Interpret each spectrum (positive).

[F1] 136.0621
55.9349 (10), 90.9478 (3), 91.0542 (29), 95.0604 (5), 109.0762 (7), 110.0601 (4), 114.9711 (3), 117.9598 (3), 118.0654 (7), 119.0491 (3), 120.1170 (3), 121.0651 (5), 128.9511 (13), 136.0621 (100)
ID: Ion formula probably C5H6N5+. tR 3 s.

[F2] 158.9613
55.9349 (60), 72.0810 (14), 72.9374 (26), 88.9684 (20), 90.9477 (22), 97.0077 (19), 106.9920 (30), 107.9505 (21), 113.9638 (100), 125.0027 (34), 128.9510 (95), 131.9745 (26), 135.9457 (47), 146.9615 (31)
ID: Likely inorganic or metal-containing ion. (p = 0.80). tR 3 s.

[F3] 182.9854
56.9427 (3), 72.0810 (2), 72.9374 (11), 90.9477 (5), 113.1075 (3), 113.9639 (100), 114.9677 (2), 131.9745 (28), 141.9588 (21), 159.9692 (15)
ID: Likely inorganic or metal-containing ion. (p = 0.80). tR 4 s.

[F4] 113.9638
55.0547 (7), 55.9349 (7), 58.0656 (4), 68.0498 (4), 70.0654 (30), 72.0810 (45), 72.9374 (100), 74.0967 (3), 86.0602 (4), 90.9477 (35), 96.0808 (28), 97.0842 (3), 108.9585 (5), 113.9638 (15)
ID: Probably not a sample metabolite as such: iron adduct ion, FeC2H4NO+. A better scan would help confirm this. (p = 0.95). tR 4 s.

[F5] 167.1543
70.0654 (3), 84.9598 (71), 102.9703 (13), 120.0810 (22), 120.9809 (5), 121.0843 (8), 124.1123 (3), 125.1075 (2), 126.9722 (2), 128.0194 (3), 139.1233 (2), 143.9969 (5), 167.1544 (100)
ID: Ion formula C10H19N2+; adduct and structure open. Possibly formed in the source. Much of the strong signal is not assigned to this ion. tR 4 s.

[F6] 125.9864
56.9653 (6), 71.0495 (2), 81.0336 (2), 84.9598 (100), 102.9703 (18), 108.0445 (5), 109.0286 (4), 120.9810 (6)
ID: Probably not a sample metabolite as such: calcium adduct ion, CaC3H4NO2+. (p = 0.65). tR 4 s.

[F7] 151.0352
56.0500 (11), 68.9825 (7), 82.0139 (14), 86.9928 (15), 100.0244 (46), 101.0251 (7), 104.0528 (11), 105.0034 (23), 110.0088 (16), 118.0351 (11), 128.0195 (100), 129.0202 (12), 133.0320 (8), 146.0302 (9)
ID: Probably not a sample metabolite as such: magnesium adduct ion, MgC5H7N2O2+. (p = 0.79). tR 4 s.

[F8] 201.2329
72.0810 (5, C4H10N+ (loss of C8H19N)), 86.0965 (24, C5H12N+ (loss of C7H17N)), 88.9684 (3), 115.9793 (4), 128.1436 (100, C8H18N+ (loss of C4H11N)), 128.9510 (6), 129.1465 (12), 131.9744 (16), 132.9699 (14), 155.9748 (5), 159.9690 (6), 160.9642 (4), 177.9567 (4), 178.9753 (5)
ID: Likely formula C12H28N2 ([M+H]+, ion C12H29N2+). (p = 0.82). tR 5 s.
Chance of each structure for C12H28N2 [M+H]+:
  N,N,N',N'-tetraethylbutane-1,4-diamine, CCN(CC)CCCCN(CC)CC (10%)
  not listed (90%)

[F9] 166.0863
84.9598 (58), 102.9703 (10), 103.0541 (3), 107.0495 (2), 120.0810 (100, C8H10N+ (loss of CH2O2)), 120.9810 (3), 121.0843 (10), 125.9865 (2), 131.0493 (3), 143.9971 (3), 166.0863 (4, C9H12NO2+ (precursor))
ID: Tentatively Phenylalanine, NC(Cc1ccccc1)C(=O)O (C9H11NO2, [M+H]+). (p = 0.50). tR 5 s.
Chance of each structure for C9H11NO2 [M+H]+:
  Phenylalanine, NC(Cc1ccccc1)C(=O)O (50%)
  not listed (50%)

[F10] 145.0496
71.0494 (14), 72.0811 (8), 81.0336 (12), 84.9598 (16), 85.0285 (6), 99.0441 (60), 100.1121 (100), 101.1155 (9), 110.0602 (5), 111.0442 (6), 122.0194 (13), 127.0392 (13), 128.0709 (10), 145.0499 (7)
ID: Ion formula C6H9O4+; adduct and structure open. Much of the strong signal is not assigned to this ion. tR 5 s.

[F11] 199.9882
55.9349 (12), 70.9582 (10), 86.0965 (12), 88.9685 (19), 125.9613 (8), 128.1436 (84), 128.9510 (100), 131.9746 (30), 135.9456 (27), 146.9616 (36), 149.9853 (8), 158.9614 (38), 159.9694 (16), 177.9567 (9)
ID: Likely inorganic or metal-containing ion. (p = 0.80). tR 6 s.

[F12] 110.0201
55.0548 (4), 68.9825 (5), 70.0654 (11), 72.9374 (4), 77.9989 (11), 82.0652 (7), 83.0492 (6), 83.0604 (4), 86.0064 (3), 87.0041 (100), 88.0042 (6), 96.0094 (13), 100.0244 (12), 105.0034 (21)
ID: Probably not a sample metabolite as such: magnesium adduct ion, MgC2H4N3O+. (p = 0.91). tR 7 s.

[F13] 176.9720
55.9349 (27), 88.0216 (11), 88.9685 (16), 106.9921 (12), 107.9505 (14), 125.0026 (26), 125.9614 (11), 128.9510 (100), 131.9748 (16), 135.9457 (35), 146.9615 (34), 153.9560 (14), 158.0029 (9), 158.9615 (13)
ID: Likely inorganic or metal-containing ion. (p = 0.80). tR 7 s.

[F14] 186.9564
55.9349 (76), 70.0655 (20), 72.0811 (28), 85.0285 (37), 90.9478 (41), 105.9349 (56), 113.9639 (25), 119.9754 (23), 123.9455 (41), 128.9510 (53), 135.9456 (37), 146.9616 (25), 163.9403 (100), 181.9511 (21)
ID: Likely inorganic or metal-containing ion. (p = 0.80). tR 7 s.

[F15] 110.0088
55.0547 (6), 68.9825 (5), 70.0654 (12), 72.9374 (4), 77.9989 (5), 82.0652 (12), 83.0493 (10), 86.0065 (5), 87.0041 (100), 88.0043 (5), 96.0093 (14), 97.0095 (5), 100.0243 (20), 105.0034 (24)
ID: Probably not a sample metabolite as such: magnesium adduct ion, MgC3H4NO2+. (p = 0.94). tR 8 s.

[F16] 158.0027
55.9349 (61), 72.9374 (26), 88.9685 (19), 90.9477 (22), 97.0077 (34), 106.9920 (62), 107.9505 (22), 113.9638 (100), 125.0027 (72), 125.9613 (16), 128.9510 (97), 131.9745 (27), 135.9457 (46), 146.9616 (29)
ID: Likely inorganic or metal-containing ion. A better scan would help confirm this. (p = 0.78). tR 9 s.

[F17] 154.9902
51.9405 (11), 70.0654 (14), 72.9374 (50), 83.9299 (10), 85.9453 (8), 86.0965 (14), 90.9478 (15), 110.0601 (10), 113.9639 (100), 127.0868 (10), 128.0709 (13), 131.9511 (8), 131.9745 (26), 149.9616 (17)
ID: Likely inorganic or metal-containing ion. (p = 0.80). tR 10 s.

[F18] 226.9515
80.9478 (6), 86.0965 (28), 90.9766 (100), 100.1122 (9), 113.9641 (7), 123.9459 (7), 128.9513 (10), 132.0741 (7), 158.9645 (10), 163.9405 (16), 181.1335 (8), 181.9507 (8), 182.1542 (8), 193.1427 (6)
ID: Probably not a sample metabolite as such: salt cluster ion, C3HO4F3Na3+. (p = 0.97). tR 11 s.

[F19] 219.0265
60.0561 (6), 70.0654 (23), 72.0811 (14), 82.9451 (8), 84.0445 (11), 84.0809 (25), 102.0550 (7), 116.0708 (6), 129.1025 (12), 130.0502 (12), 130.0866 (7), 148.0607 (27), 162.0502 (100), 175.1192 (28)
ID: Small ions: 130.0502 C5H8NO3+, 102.0550 C4H8NO2+, 84.0445 C4H6NO+, 70.0654 C4H8N+. Often a marker: 70.0654 (proline immonium); isomers are possible. Formula: undetermined. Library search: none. tR 15 s.

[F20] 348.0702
70.0654 (18, C4H8N+), 72.0811 (10, C4H10N+), 84.0445 (4), 84.0809 (15, C5H10N+), 86.0965 (5, C5H12N+), 97.0285 (5, C5H5O2+), 110.0714 (5, C5H8N3+), 127.0868 (5, C6H11N2O+), 129.1025 (16, C6H13N2O+), 136.0621 (100, C5H6N5+ protonated adenine), 137.0461 (8, C5H5N4O+), 137.0654 (6), 152.0568 (6, C5H6N5O+ (loss of C5H9O6P)), 348.0704 (5, C10H15N5O7P+ (precursor))
ID: [M+H]+ of C10H14N5O7P, probably adenosine 5'-monophosphate, Nc1ncnc2c1ncn2C1OC(COP(=O)(O)O)C(O)C1O. (p = 0.76). tR 19 s.
Chance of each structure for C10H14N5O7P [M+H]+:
  adenosine 5'-monophosphate, Nc1ncnc2c1ncn2C1OC(COP(=O)(O)O)C(O)C1O (76%)
  2'-Adenylic acid, Nc1ncnc2c1ncn2C1OC(CO)C(O)C1OP(=O)(O)O (3%)
  not listed (21%)

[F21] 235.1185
69.0701 (2, C5H9+ (loss of C6H6N4O2)), 70.0654 (28, C4H8N+ pyrrolinium (proline/pyrrolidine immonium)), 72.0810 (21, C4H10N+ (loss of C7H5N3O2)), 76.0217 (3), 84.0445 (2, C4H6NO+ (loss of C7H9N3O)), 84.0808 (11, C5H10N+ (loss of C6H5N3O2)), 86.0965 (18, C5H12N+ (loss of C6H3N3O2)), 110.0714 (31, C5H8N3+ histidine immonium), 118.0322 (3), 129.1024 (13), 162.1025 (6, C9H12N3+ (loss of C2H3NO2)), 166.0612 (7, C7H8N3O2+ (loss of C4H7N)), 207.1243 (4, C10H15N4O+ (loss of CO)), 235.1189 (100, C11H15N4O2+ (precursor))
ID: [M+H]+ of C11H14N4O2, probably Cyclo(his-pro), O=C1C(Cc2cnc[nH]2)N=C(O)C2CCCN12. Likely class: Carboxylic acids and derivatives. (p = 0.88). tR 20 s.
Chance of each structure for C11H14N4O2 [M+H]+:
  Cyclo(his-pro), O=C1C(Cc2cnc[nH]2)N=C(O)C2CCCN12 (88%)
  not listed (12%)

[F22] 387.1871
70.0654 (100, C4H8N+), 72.0810 (9, C4H10N+), 84.0445 (16, C4H6NO+), 84.0809 (24, C5H10N+), 86.0965 (19, C5H12N+), 127.0868 (16, C6H11N2O+), 129.1024 (44, C6H13N2O+), 130.0502 (10, C5H8NO3+), 132.0658 (15, C5H10NO3+), 147.0766 (8, C5H11N2O3+), 155.0816 (12, C7H11N2O2+), 187.1080 (12, C8H15N2O3+), 229.1182 (58, C10H17N2O4+ (loss of C6H10N2O3)), 230.1220 (6)
ID: Ion formula probably C16H27N4O7+. (p = 0.60). tR 20 s.

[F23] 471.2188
70.0654 (100, C4H8N+), 84.0808 (12, C5H10N+), 86.0601 (28, C4H8NO+), 86.0964 (8, C5H12N+), 127.0868 (45, C6H11N2O+), 129.1024 (15, C6H13N2O+), 132.0657 (13, C5H10NO3+), 155.0815 (34, C7H11N2O2+), 171.0764 (8, C7H11N2O3+), 187.1080 (55, C8H15N2O3+), 229.1182 (57, C10H17N2O4+), 244.1291 (18, C10H18N3O4+), 286.1396 (9, C12H20N3O5+ (loss of C7H11N3O3)), 357.1768 (13, C15H25N4O6+ (loss of C4H6N2O2))
ID: Likely formula C19H30N6O8 ([M+H]+, ion C19H31N6O8+). (p = 0.78). tR 20 s.

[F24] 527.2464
70.0654 (100, C4H8N+), 84.0809 (7, C5H10N+), 86.0601 (11, C4H8NO+), 127.0868 (87, C6H11N2O+), 128.0901 (6), 129.1024 (16, C6H13N2O+), 132.0658 (11, C5H10NO3+), 153.1024 (6, C8H13N2O+), 155.0816 (36, C7H11N2O2+), 171.0765 (10, C7H11N2O3+), 229.1182 (31, C10H17N2O4+), 242.1135 (8, C10H16N3O4+), 244.1292 (8, C10H18N3O4+), 396.1878 (15, C17H26N5O6+ (loss of C5H9NO3))
ID: Ion formula probably C22H35N6O9+. The call may need more than this one scan. (p = 0.60). tR 22 s.

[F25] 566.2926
70.0654 (100, C4H8N+), 84.0809 (41, C5H10N+), 86.0601 (11, C4H8NO+), 86.0965 (11, C5H12N+), 110.0712 (12, C5H8N3+), 124.0872 (46, C6H10N3+), 127.0868 (45, C6H11N2O+), 129.1024 (42, C6H13N2O+), 132.0656 (12, C5H10NO3+), 155.0816 (25, C7H11N2O2+), 183.1495 (29, C10H19N2O+), 211.1443 (12, C11H19N2O2+), 227.1138 (21), 244.1653 (13, C11H22N3O3+)
ID: Likely formula C25H39N7O8 ([M+H]+, ion C25H40N7O8+). Likely class: Polypeptides. A better scan would help confirm this. (p = 0.90). tR 24 s.

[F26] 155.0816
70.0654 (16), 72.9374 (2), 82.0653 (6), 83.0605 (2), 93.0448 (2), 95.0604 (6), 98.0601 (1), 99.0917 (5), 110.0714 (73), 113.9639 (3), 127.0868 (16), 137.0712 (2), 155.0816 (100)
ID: Ion formula C7H11N2O2+; adduct and structure open. Possibly formed in the source. tR 25 s.

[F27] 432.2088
70.0654 (24, C4H8N+), 72.0810 (55, C4H10N+), 84.0445 (11, C4H6NO+), 84.0809 (33, C5H10N+), 86.0965 (100, C5H12N+), 87.0553 (12, C3H7N2O+), 102.0550 (11, C4H8NO2+), 129.1024 (70, C6H13N2O+), 130.0502 (10, C5H8NO3+), 148.0606 (21, C5H10NO4+), 159.0764 (12, C6H11N2O3+), 171.1127 (10, C8H15N2O2+), 183.1131 (11, C9H15N2O2+), 262.1034 (9, C9H16N3O6+ (loss of C8H14N2O2))
ID: Likely formula C17H29N5O8 ([M+H]+, ion C17H30N5O8+). A better scan would help confirm this. (p = 0.93). tR 25 s.

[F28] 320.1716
70.0654 (17, C4H8N+), 72.0811 (9, C4H10N+), 84.0809 (15, C5H10N+), 86.0965 (14, C5H12N+), 98.0601 (8, C5H8NO+), 110.0714 (7, C5H8N3+), 129.1025 (11, C6H13N2O+ (loss of C9H9N3O2)), 136.0761 (6, C8H10NO+ (loss of C7H12N4O2)), 233.1285 (20, C13H17N2O2+ (loss of C2H5N3O)), 260.1394 (6, C14H18N3O2+ (loss of CH4N2O)), 261.1234 (80, C14H17N2O3+ (loss of CH5N3)), 262.1270 (13), 303.1453 (13, C15H19N4O3+ (loss of NH3)), 320.1718 (100, C15H22N5O3+ (precursor))
ID: Tentatively N=C(N)NCCCC1NC(=O)C(Cc2ccc(O)cc2)NC1=O or a related isomer (C15H21N5O3, [M+H]+). (p = 0.66). tR 25 s.
Chance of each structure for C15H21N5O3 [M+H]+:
  N=C(N)NCCCC1NC(=O)C(Cc2ccc(O)cc2)NC1=O (66%)
  not listed (34%)

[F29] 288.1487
70.0654 (24, C4H8N+), 72.0810 (14, C4H10N+), 84.0445 (8, C4H6NO+), 84.0809 (20, C5H10N+), 86.0965 (31, C5H12N+), 120.0809 (6, C8H10N+ (loss of C3H12N4O2S)), 129.1024 (14, C6H13N2O+ (loss of C5H9N3OS)), 163.0865 (8, C9H11N2O+ (loss of C2H11N3OS)), 181.0973 (47, C9H13N2O2+ (loss of C2H9N3S)), 228.1164 (8, C10H18N3OS+ (loss of CH4N2O)), 229.1005 (73, C10H17N2O2S+ (loss of CH5N3)), 230.1041 (8), 271.1223 (16, C11H19N4O2S+ (loss of NH3)), 288.1487 (100, C11H22N5O2S+ (precursor))
ID: Likely formula C11H21N5O2S ([M+H]+, ion C11H22N5O2S+). (p = 0.88). tR 28 s.
Chance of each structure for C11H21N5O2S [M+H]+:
  CSCCC1NC(=O)C(CCCNC(=N)N)NC1=O (in silico) (19%)
  not listed (81%)

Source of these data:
Organism or sample type: Clostridium sporogenes
MS platform: Q Exactive
Preparation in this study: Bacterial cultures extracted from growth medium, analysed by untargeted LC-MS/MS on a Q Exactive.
Run details: treatment: bile acids added; time: 72 h; strain: G000007625 | Clostridium sporogenes ATCC 15579; material: bacterial culture
Dataset: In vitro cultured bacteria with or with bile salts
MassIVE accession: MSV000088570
